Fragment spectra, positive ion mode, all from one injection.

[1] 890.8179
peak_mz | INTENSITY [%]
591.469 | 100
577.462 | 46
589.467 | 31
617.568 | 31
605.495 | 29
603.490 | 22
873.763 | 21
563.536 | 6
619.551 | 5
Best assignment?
Best ion formula, uncertain: C56H108NO6+. Much of the strong signal is not assigned to this ion. Retention time: 28.6 min.

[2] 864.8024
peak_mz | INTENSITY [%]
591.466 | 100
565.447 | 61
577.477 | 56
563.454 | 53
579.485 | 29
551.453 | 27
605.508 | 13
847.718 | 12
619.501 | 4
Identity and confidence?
Best ion formula, uncertain: C54H106NO6+. A better scan would help confirm this. Much of the strong signal is not assigned to this ion. Retention time: 28.6 min.

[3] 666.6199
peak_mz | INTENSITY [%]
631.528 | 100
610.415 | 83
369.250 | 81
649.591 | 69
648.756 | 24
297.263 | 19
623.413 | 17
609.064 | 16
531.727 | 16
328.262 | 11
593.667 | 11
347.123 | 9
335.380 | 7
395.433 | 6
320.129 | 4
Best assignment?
Best ion formula, uncertain: C45H80NO2+. A better scan would help confirm this. Retention time: 28.7 min.

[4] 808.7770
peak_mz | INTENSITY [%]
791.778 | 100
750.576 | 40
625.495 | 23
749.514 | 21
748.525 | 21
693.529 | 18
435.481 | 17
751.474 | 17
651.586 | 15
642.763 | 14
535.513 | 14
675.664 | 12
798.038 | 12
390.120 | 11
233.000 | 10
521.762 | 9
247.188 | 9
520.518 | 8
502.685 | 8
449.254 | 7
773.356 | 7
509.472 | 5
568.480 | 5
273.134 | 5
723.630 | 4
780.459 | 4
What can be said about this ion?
Best ion formula, uncertain: C51H102NO5+. Retention time: 28.7 min.

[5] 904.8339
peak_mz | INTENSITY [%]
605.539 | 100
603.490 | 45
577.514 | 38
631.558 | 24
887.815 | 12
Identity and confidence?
Composition C57H110NO6+; not identified further. Retention time: 28.8 min.

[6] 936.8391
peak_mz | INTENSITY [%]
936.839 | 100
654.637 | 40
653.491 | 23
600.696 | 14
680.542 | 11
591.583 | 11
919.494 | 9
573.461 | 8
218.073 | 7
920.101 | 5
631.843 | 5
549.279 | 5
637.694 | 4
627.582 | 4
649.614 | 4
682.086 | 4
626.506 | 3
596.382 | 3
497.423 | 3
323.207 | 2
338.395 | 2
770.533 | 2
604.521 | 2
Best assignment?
Best ion formula, uncertain: C61H110NO5+. A better scan would help confirm this. Retention time: 28.9 min.

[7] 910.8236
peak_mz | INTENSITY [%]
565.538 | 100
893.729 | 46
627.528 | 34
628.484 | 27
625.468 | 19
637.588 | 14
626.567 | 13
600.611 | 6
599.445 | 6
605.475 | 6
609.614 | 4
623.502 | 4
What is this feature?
Best ion formula, uncertain: C59H108NO5+. Retention time: 28.9 min.

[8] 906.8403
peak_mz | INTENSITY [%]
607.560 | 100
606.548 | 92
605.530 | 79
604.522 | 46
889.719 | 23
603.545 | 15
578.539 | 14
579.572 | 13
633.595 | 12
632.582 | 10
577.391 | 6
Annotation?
Composition C57H110NO6+; not identified further. The selected precursor is its M+2 isotope peak. Retention time: 28.9 min.

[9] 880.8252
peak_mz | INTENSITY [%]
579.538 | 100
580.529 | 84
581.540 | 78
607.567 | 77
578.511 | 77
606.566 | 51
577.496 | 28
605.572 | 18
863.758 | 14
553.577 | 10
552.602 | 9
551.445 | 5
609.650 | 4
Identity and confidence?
Best ion formula, uncertain: C55H108NO6+. The selected precursor is its M+2 isotope peak. Retention time: 29.0 min.

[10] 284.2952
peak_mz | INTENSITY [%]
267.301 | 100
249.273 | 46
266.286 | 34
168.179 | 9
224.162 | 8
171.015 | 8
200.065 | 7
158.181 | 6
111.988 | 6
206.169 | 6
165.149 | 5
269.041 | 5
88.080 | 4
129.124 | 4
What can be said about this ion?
Best ion formula, uncertain: C18H38NO+. Much of the strong signal is not assigned to this ion. Retention time: 29.1 min.

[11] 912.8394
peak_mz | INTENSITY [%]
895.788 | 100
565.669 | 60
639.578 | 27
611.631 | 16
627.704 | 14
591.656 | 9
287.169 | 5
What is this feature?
Best ion formula, uncertain: C59H110NO5+. Retention time: 29.1 min.

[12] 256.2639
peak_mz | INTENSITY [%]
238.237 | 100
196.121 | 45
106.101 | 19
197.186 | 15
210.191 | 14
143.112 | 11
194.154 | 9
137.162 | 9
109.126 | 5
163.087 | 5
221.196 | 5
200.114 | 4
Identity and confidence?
Best ion formula, uncertain: C16H34NO+. A better scan would help confirm this. Much of the strong signal is not assigned to this ion. Retention time: 29.2 min.

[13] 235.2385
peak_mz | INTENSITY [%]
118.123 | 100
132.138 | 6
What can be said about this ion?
Best ion formula, uncertain: C12H31N2O2+. Retention time: 29.2 min.
Annotated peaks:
118.123 C6H16NO+
132.138 C7H18NO+

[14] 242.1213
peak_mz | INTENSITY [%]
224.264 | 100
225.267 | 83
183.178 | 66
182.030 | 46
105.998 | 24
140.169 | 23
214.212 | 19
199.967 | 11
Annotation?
Best ion formula, uncertain: C12H20NO2S+. A better scan would help confirm this. Much of the strong signal is not assigned to this ion. Retention time: 29.2 min.

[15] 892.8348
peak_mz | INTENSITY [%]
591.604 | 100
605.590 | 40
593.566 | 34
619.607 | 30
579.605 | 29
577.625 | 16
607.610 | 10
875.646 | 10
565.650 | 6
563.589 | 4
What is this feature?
Best ion formula, uncertain: C56H110NO6+. Retention time: 29.2 min.

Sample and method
Organism or sample type: Homo sapiens
MS platform: LTQ Orbitrap Velos
Material: cells
Treatment: mock infection
Strain: HEK293T-ACE2
Data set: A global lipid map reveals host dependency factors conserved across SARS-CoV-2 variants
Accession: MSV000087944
